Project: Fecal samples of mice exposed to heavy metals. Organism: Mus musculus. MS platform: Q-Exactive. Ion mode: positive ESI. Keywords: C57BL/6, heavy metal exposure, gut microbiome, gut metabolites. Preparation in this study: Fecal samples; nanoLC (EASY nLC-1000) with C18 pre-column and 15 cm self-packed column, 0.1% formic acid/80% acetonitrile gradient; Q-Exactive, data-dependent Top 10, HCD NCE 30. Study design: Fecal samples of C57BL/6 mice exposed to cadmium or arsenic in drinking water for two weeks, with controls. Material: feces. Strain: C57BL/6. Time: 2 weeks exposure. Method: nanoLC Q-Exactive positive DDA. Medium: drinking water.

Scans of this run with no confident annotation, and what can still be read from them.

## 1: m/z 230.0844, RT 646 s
25-100%: 136.0759 [C8H10NO+],182.0815 [C9H12NO3+],212.0380 | 5-25%: 155.0705 [C8H11O3+],167.1070 [C10H15O2+],184.0431 [C8H10NO2S+],184.0795 [C9H14NOS+],230.0845 [C10H16NO3S+ precursor] | 0-5%: 107.0859 [C8H11+],109.1017 [C8H13+]
C10H16NO3S+; most likely C10H15NO3S as [M+H]+. No structure assigned. Likely class: Carboxylic acids and derivatives. Confidence 0.84.

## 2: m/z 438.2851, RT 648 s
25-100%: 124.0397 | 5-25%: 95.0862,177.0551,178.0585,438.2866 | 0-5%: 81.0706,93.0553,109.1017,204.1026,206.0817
Ranked ion formulas (unconfirmed): C24H40NO6+ (94% of fragment height). If C24H40NO6+: assigned ions: 177.0551 C10H9O3+, 109.1017 C8H13+, 95.0862 C7H11+, 81.0706 C6H9+.

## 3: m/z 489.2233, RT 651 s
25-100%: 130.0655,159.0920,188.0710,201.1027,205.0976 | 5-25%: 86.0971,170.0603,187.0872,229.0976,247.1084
By mass alone: 159.0920 C10H11N2+, 130.0655 C9H8N+, 86.0971 C5H12N+. Commonly read as 159.0920 (tryptophan immonium), 130.0655 (indole methylene), though other structures fit. Ranked ion formulas (unconfirmed): C25H33N2O8+ (98% of fragment height).
